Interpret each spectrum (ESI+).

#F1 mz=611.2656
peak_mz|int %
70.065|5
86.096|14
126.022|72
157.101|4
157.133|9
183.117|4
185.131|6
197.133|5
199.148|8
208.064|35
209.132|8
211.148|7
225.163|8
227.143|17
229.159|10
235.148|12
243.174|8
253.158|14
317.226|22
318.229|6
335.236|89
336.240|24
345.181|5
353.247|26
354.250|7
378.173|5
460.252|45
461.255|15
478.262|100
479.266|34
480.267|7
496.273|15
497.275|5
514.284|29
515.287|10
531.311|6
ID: Ion C26H47N2O10S2+, likely [M+NH4]+ of C26H43NO10S2; structure open. (p = 0.84). Retention time: 3.0 min.
Assigned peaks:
- m/z 531.311 C26H47N2O7S+ (SO3 lost)
- m/z 514.284 C26H44NO7S+ (H3NO3S lost)
- m/z 496.273 C23H46NO6S2+
- m/z 243.174 C17H23O+
- m/z 229.159 C16H21O+
- m/z 227.143 C16H19O+
- m/z 225.163 C17H21+
- m/z 211.148 C16H19+
- m/z 208.064 C7H14NO4S+
- m/z 199.148 C15H19+
- m/z 197.133 C15H17+
- m/z 183.117 C14H15+
- m/z 157.133 C8H17N2O+
- m/z 126.022 C2H8NO3S+
- m/z 86.096 C5H12N+
- m/z 70.065 C4H8N+

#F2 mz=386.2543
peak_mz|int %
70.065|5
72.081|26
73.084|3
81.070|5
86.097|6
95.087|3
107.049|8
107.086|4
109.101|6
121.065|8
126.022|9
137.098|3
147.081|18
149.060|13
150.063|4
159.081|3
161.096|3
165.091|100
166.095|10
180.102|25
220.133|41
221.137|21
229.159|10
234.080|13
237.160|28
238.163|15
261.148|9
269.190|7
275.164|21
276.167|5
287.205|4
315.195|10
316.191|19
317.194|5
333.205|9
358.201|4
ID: Best ion formula, uncertain: C20H36NO6+. This scan alone may not settle the call. (p = 0.88). Retention time: 3.0 min.
Assigned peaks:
- m/z 333.205 C20H29O4+ (2 H2O + NH3 lost)
- m/z 316.191 C19H26NO3+ (CH10O3 lost)
- m/z 315.195 C20H27O3+ (H9NO3 lost)
- m/z 275.164 C17H23O3+
- m/z 269.190 C19H25O+
- m/z 180.102 C10H14NO2+
- m/z 165.091 C10H13O2+
- m/z 149.060 C9H9O2+
- m/z 147.081 C10H11O+
- m/z 121.065 C8H9O+
- m/z 109.101 C8H13+
- m/z 107.049 C7H7O+
- m/z 81.070 C6H9+

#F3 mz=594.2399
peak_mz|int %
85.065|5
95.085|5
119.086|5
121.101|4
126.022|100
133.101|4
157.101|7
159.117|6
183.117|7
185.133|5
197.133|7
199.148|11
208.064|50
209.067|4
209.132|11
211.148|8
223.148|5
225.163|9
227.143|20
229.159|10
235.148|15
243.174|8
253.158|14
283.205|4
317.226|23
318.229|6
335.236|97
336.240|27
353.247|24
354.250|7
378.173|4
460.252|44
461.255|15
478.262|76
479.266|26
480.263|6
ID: Ion C26H44NO10S2+, likely [M+H]+ of C26H43NO10S2; structure open. Likely class: Steroids and steroid derivatives. (p = 0.75). Retention time: 3.0 min.
Assigned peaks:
- m/z 378.173 C20H28NO4S+
- m/z 353.247 C24H33O2+
- m/z 335.236 C24H31O+
- m/z 317.226 C24H29+
- m/z 283.205 C20H27O+
- m/z 253.158 C18H21O+
- m/z 243.174 C17H23O+
- m/z 235.148 C18H19+
- m/z 229.159 C16H21O+
- m/z 227.143 C16H19O+
- m/z 225.163 C17H21+
- m/z 223.148 C17H19+
- m/z 211.148 C16H19+
- m/z 209.132 C16H17+
- m/z 208.064 C7H14NO4S+
- m/z 199.148 C15H19+
- m/z 197.133 C15H17+
- m/z 185.133 C14H17+
- m/z 183.117 C14H15+
- m/z 159.117 C12H15+
- m/z 157.101 C12H13+
- m/z 133.101 C10H13+
- m/z 126.022 C2H8NO3S+
- m/z 121.101 C9H13+
- m/z 119.086 C9H11+
- m/z 95.085 C7H11+
- m/z 85.065 C5H9O+

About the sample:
Organism or sample type: Mus musculus
Instrument: Q-Exactive
Preparation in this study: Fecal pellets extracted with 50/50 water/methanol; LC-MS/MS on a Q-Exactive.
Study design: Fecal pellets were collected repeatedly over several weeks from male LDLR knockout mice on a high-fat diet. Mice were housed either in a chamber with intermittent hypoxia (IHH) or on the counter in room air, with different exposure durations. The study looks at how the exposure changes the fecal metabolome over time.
Run details: genotype: LDLR knockout; setting: In chamber; cage: 2; dose: 8 weeks; treatment: intermittent hypoxia (IHH); material: feces; medium: high-fat diet; latitude and longitude as deposited: 32.84 N, 117.26 W; extract: 50/50 water/methanol; time: collection 4
Study: Mouse Fecal Metabolites
